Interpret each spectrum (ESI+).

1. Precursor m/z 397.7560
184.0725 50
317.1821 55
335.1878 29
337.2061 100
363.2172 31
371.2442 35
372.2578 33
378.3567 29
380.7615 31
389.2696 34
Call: Formula: undetermined. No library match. RT = 9.5 min

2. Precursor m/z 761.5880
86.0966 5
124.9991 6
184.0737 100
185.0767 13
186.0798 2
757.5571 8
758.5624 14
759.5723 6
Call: Probably PC 34:1, C42H82NO8P, as [M+H]+. What was isolated is the M+1 isotope of that ion. RT = 9.5 min

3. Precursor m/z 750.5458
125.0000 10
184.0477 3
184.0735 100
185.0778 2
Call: Ion formula probably C43H77NO7P+. Likely class: Glycerophospholipids. RT = 9.7 min.
Peak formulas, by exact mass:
  125.0000 C2H6O4P+

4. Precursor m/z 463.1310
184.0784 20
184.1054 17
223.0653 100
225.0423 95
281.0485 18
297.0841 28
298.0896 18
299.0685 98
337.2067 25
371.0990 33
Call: Ion formula probably C23H22F3N2O3S+. RT = 9.7 min.
Peak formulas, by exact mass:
  371.0990 C20H14F3N2O2+ (loss of C3H8OS)
  223.0653 C14H8FN2+
  184.1054 C11H14F2+•

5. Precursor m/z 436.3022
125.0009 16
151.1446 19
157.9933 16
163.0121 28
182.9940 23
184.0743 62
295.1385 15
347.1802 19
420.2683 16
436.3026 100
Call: Formula: undetermined. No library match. RT = 10.2 min

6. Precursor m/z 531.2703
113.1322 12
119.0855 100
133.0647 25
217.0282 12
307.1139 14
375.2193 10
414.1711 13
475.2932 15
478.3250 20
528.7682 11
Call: Formula: undetermined. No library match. RT = 10.3 min

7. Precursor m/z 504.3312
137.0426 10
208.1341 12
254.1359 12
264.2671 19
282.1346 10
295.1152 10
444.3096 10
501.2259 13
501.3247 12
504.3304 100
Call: Neutral losses: C2H4O2 to 444.3096. Formula: undetermined. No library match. RT = 10.5 min

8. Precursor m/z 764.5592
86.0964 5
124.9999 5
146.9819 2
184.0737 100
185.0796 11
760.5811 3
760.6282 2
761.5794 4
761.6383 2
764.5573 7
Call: Likely formula C44H78NO7P ([M+H]+, ion C44H79NO7P+). RT = 10.6 min.
Peak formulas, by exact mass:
  764.5573 precursor
  124.9999 C2H6O4P+
  86.0964 C5H12N+

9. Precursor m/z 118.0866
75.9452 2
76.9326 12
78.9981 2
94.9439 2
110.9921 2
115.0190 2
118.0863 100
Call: Ion formula probably C5H12NO2+. RT = 10.7 min

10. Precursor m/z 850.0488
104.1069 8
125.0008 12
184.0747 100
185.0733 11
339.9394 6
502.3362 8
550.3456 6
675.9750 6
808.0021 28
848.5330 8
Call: Neutral losses: C3H6 to 808.0021. Formula: undetermined. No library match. RT = 10.8 min

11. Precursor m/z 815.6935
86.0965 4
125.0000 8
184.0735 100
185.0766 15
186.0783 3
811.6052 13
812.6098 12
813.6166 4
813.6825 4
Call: Probably SM 42:2;O2, C47H93N2O6P, as [M+H]+. What was isolated is the M+2 isotope of that ion. RT = 11.3 min

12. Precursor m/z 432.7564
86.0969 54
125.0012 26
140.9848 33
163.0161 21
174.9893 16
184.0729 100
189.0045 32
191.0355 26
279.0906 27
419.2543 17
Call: Formula: undetermined. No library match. RT = 11.6 min

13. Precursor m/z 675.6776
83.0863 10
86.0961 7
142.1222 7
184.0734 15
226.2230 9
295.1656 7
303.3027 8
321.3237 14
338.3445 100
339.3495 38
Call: Ion formula probably C44H87N2O2+. Another ion of the same compound would help confirm this. RT = 11.8 min

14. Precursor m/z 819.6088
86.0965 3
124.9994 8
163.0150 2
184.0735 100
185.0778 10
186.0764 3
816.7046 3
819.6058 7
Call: Probably PC O-40:7, C48H84NO7P, as [M+H]+. What was isolated is the M+1 isotope of that ion. RT = 12.3 min

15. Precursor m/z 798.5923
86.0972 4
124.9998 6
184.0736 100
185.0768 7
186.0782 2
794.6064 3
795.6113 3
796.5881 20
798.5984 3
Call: Ion formula probably C45H83NO8P+. RT = 12.8 min

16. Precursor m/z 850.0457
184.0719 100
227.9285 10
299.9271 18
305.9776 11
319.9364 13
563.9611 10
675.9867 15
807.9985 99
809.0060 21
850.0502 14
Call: Neutral losses: C3H6 to 807.9985. Formula: undetermined. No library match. RT = 13.1 min

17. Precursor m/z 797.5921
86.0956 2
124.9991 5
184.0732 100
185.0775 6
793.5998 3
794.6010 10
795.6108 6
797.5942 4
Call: Ion formula probably C45H83NO8P+. RT = 13.3 min

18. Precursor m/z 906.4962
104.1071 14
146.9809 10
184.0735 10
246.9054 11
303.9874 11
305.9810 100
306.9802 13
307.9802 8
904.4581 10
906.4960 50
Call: Formula: undetermined. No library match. RT = 13.4 min

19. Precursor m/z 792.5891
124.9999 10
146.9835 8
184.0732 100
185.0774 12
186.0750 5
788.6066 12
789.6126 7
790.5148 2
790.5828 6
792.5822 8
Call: Likely formula C46H82NO7P ([M+H]+, ion C46H83NO7P+). This scan alone may not settle the call. RT = 13.7 min.
Peak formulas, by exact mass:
  792.5822 precursor
  146.9835 C4H4O4P+
  124.9999 C2H6O4P+

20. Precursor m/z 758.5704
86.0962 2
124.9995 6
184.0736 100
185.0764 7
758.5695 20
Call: Tentatively the lipid PC 34:2 (C42H80NO8P, [M+H]+). RT = 13.8 min.
Peak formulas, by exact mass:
  758.5695 precursor
  124.9995 C2H6O4P+

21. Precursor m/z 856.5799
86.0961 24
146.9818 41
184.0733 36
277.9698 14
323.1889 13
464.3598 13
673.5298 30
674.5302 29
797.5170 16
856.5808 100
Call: Ion formula probably C50H83NO8P+. This scan alone may not settle the call. RT = 14.0 min.
Peak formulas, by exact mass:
  856.5808 precursor
  673.5298 C42H74O4P+
  323.1889 C21H25NO2+•
  86.0961 C5H12N+

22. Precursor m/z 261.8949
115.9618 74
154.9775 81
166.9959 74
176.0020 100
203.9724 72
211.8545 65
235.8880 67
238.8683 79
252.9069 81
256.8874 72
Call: Reads as inorganic or metal-containing ion. RT = 14.3 min

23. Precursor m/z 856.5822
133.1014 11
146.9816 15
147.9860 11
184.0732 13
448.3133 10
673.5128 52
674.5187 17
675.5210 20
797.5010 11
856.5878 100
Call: Tentatively the lipid PC 40:6 (C48H84NO8P, [M+Na]+). RT = 14.4 min

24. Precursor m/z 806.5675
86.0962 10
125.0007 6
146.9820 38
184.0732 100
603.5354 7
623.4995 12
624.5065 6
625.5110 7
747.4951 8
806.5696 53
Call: Likely formula C46H80NO8P ([M+H]+, ion C46H81NO8P+). RT = 14.6 min.
Peak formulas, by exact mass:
  806.5696 precursor
  747.4951 C43H72O8P+ (loss of C3H9N)
  623.4995 C34H72O7P+
  603.5354 C39H71O4+
  125.0007 C2H6O4P+
  86.0962 C5H12N+

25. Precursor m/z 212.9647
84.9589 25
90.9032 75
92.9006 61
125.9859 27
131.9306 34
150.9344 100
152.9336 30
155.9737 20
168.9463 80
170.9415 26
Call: Reads as inorganic or metal-containing ion. RT = 15.0 min

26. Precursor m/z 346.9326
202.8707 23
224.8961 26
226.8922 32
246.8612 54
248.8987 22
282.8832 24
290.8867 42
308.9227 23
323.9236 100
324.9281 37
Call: Reads as inorganic or metal-containing ion. RT = 15.0 min

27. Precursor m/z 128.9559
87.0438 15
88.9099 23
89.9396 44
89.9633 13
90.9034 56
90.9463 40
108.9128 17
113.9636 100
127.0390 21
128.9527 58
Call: Reads as inorganic or metal-containing ion. RT = 15.0 min

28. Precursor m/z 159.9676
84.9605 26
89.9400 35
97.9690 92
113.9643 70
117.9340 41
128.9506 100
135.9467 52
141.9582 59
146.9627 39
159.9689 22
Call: Reads as inorganic or metal-containing ion. RT = 15.0 min

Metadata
MS platform: maXis 4G
Study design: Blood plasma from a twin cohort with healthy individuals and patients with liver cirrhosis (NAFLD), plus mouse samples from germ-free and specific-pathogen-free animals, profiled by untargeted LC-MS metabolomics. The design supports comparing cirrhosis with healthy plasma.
Run type: blank
Study: Nobel twin study blood plasma
Tags: blood, serum, twins, NAFLD, Cirrhosis
